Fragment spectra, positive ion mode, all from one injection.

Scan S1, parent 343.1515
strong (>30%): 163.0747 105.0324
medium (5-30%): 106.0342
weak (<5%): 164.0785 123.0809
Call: [M+H]+ of C20H22O5; best candidate, uncertain: Di(propylene glycol) dibenzoate, CC(COCC(C)OC(=O)c1ccccc1)OC(=O)c1ccccc1. Likely class: Benzene and substituted derivatives. Estimated probability 0.60. Elutes at 4.2 min.
Peak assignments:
  m/z 105.0324 C7H5O+
  m/z 123.0809 C8H11O+
  m/z 163.0747 C10H11O2+
Chance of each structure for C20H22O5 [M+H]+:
  Di(propylene glycol) dibenzoate, CC(COCC(C)OC(=O)c1ccccc1)OC(=O)c1ccccc1 (60%)
  2-(2-benzoyloxypropoxy)propyl benzoate, CC(COC(=O)c1ccccc1)OCC(C)OC(=O)c1ccccc1 (11%)
  3-(3-benzoyloxypropoxy)propyl benzoate, O=C(OCCCOCCCOC(=O)c1ccccc1)c1ccccc1 (10%)
  2-(1-benzoyloxypropan-2-yloxy)propyl benzoate, CC(COC(=O)c1ccccc1)OC(C)COC(=O)c1ccccc1 (9%)
  not listed (10%)

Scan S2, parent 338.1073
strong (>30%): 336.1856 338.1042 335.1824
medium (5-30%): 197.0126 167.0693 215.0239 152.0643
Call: Ion formula probably C18H18NaO5+. What was isolated is the M+1 isotope of that ion. Elutes at 4.4 min.

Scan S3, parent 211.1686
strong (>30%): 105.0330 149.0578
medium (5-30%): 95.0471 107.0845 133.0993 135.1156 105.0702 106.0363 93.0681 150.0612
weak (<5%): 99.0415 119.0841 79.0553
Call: Ion formula C13H23O2+; adduct and structure open. This scan alone may not settle the call. Elutes at 4.4 min.

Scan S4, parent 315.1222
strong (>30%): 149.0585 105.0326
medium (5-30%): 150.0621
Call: [M+H]+ of C18H18O5, probably Diethylene glycol dibenzoate, O=C(OCCOCCOC(=O)c1ccccc1)c1ccccc1. This scan alone may not settle the call. Estimated probability 0.72. Elutes at 4.4 min.
Peak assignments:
  m/z 105.0326 C7H5O+ benzoyl
  m/z 149.0585 C9H9O2+ (piece *CCOC(=O)c1ccccc1)
Chance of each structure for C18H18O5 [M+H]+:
  Diethylene glycol dibenzoate, O=C(OCCOCCOC(=O)c1ccccc1)c1ccccc1 (72%)
  not listed (28%)

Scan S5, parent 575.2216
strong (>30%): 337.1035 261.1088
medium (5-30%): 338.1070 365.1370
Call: Ion formula probably C31H36NaO9+. Estimated probability 0.60. Elutes at 4.4 min.
Peak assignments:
  m/z 261.1088 C13H18NaO4+
  m/z 337.1035 C18H18NaO5+

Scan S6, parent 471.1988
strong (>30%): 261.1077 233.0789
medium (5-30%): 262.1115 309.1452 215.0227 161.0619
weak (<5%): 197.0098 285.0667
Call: Ion C24H32NaO8+, likely [M+Na]+ of C24H32O8; structure open. Estimated probability 0.81. Elutes at 4.5 min.
Peak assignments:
  m/z 161.0619 C10H9O2+
  m/z 197.0098 C8H5O6+
  m/z 261.1077 C13H18NaO4+
  m/z 309.1452 C18H22NaO3+

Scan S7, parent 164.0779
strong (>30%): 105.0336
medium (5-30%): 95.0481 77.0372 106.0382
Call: Ion formula C10H11O2+; adduct and structure open. What was isolated is the M+1 isotope of that ion. Estimated probability 0.96. Elutes at 4.5 min.

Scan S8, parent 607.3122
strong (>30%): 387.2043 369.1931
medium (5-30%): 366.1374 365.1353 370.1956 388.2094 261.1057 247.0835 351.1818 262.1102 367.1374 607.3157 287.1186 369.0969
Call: Ion formula probably C33H43N4O7+. This scan alone may not settle the call. Estimated probability 0.68. Elutes at 4.7 min.
Peak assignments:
  m/z 287.1186 C19H15N2O+
  m/z 366.1374 C21H20NO5+
  m/z 369.0969 C20H17O7+
  m/z 607.3157 precursor

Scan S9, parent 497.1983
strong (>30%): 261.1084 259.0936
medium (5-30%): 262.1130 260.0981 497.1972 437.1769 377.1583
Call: Ion C22H34NaO11+, likely [M+Na]+ of C22H34O11; structure open. This scan alone may not settle the call. Estimated probability 0.91. Elutes at 4.8 min.
Peak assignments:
  m/z 259.0936 C13H16NaO4+
  m/z 261.1084 C13H18NaO4+
  m/z 437.1769 C20H30NaO9+ (loss of C2H4O2)
  m/z 497.1972 precursor

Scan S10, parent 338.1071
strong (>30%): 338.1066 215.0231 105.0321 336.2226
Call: Ion formula probably C18H18NaO5+. What was isolated is the M+1 isotope of that ion. Elutes at 4.8 min.

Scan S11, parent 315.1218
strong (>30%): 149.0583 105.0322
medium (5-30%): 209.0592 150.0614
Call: Ion C18H19O5+, likely [M+H]+ of C18H18O5; structure open. This scan alone may not settle the call. Estimated probability 0.86. Elutes at 4.9 min.
Peak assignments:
  m/z 105.0322 C7H5O+
  m/z 149.0583 C9H9O2+
  m/z 209.0592 C14H9O2+

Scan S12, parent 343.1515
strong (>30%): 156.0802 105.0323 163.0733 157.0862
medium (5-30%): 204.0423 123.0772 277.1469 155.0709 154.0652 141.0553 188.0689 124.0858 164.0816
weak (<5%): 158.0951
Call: Tentatively Di(propylene glycol) dibenzoate, CC(COCC(C)OC(=O)c1ccccc1)OC(=O)c1ccccc1 or a related isomer (C20H22O5, [M+H]+). This scan alone may not settle the call. Estimated probability 0.59. Elutes at 4.9 min.
Peak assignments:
  m/z 105.0323 C7H5O+
  m/z 141.0553 C7H9O3+
  m/z 155.0709 C8H11O3+
  m/z 277.1469 C16H21O4+ (loss of C4H2O)
Chance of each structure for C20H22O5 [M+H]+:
  Di(propylene glycol) dibenzoate, CC(COCC(C)OC(=O)c1ccccc1)OC(=O)c1ccccc1 (39%)
  2-(2-benzoyloxypropoxy)propyl benzoate, CC(COC(=O)c1ccccc1)OCC(C)OC(=O)c1ccccc1 (23%)
  3-(3-benzoyloxypropoxy)propyl benzoate, O=C(OCCCOCCCOC(=O)c1ccccc1)c1ccccc1 (9%)
  3-(2-benzoyloxypropoxy)propyl benzoate, CC(COCCCOC(=O)c1ccccc1)OC(=O)c1ccccc1 (3%)
  not listed (26%)

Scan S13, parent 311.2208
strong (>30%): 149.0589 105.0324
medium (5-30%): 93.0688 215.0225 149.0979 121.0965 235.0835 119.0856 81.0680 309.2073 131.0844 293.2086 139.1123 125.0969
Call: Ion C18H31O4+, likely [M+H]+ of C18H30O4; structure open. Estimated probability 0.75. Elutes at 4.9 min.
Peak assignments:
  m/z 93.0688 C7H9+
  m/z 105.0324 C7H5O+
  m/z 119.0856 C9H11+
  m/z 125.0969 C8H13O+
  m/z 131.0844 C10H11+
  m/z 139.1123 C9H15O+
  m/z 149.0589 C9H9O2+
  m/z 149.0979 C10H13O+
  m/z 293.2086 C18H29O3+ (loss of H2O)

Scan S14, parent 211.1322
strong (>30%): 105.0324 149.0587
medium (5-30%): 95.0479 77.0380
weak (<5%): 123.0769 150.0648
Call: Ion C12H19O3+, likely [M+H]+ of C12H18O3; structure open. Estimated probability 0.84. Elutes at 5.0 min.
Peak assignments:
  m/z 77.0380 C6H5+
  m/z 95.0479 C6H7O+
  m/z 105.0324 C7H5O+
  m/z 149.0587 C9H9O2+ (loss of C3H10O)

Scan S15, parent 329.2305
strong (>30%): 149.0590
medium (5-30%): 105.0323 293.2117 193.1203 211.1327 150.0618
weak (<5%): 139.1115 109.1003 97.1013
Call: Tentatively the lipid FA 18:2;O3 (C18H32O5, [M+H]+). Estimated probability 0.56. Elutes at 5.0 min.
Peak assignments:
  m/z 97.1013 C7H13+
  m/z 105.0323 C7H5O+
  m/z 109.1003 C8H13+
  m/z 139.1115 C9H15O+
  m/z 149.0590 C9H9O2+
  m/z 211.1327 C12H19O3+
  m/z 293.2117 C18H29O3+ (loss of 2 H2O)

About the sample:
Sample origin: Homo sapiens
Mass spectrometer: maXis
Preparation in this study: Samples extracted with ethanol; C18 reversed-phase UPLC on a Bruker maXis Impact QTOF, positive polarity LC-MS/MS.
Material: skin swab
Clinical group: healthy late preterm infant
Method: C18 RP-UPLC maXis Impact positive mode
Repository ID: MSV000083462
